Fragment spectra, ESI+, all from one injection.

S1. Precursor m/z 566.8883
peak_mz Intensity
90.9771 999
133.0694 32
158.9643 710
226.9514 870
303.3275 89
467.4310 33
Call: Likely inorganic or metal-containing ion. It comes off at 488 s.

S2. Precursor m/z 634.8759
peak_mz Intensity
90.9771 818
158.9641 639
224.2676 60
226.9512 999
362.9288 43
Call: Likely inorganic or metal-containing ion. It comes off at 488 s.

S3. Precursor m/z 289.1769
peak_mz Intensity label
84.0447 51 C4H6NO+
105.0293 55
124.0869 940 C6H10N3+
166.0974 999 C8H12N3O+
224.2642 168
Call: C14H21N6O+; most likely C14H20N6O as [M+H]+. No structure assigned. This scan alone may not settle the call. It comes off at 488 s.

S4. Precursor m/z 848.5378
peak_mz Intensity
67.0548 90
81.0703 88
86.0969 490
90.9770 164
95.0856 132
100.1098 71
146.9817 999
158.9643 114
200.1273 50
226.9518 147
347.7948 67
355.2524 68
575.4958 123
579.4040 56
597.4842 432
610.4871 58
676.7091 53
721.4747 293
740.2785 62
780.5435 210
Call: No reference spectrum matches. Formula: undetermined. Small ions: 95.0856 C7H11+, 86.0969 C5H12N+, 81.0703 C6H9+, 67.0548 C5H7+. Commonly read as 86.0969 (leucine or isoleucine immonium), though other structures fit. It comes off at 489 s.

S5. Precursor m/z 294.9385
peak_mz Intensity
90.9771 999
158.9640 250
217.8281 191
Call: Likely inorganic or metal-containing ion. It comes off at 489 s.

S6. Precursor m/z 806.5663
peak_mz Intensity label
67.0548 133 C5H7+
69.0706 86 C5H9+
71.0733 66
79.0545 32
81.0704 127 C6H9+
83.0857 54 C6H11+
86.0969 391 C5H12N+
93.0703 32
95.0860 113 C7H11+
109.1012 50 C8H13+
135.1168 39
146.9817 999 C2H5NaO4P+
303.3415 31
601.5153 112
623.4996 454
747.4832 68
806.5582 43
Call: C44H82NNaO8P+; most likely C44H82NO8P as [M+Na]+. No structure assigned. It comes off at 490 s.

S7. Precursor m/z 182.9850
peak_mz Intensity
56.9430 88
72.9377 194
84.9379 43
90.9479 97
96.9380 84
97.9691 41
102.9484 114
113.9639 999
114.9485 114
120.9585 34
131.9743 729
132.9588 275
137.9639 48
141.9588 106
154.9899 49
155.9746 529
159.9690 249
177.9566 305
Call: Likely inorganic or metal-containing ion. It comes off at 491 s.

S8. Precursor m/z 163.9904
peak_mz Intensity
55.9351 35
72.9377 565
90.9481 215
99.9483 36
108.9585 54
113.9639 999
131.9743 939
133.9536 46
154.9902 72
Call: Likely inorganic or metal-containing ion. It comes off at 492 s.

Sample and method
Organisms in the study include: Botrytis cinerea, Bacillus subtilis
Acquired on: Q Exactive HF
Preparation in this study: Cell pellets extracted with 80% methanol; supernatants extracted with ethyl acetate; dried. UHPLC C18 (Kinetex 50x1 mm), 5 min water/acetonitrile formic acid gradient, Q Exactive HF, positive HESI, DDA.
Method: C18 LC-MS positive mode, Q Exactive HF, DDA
Project: Botrytis-Bacillus - Interaction
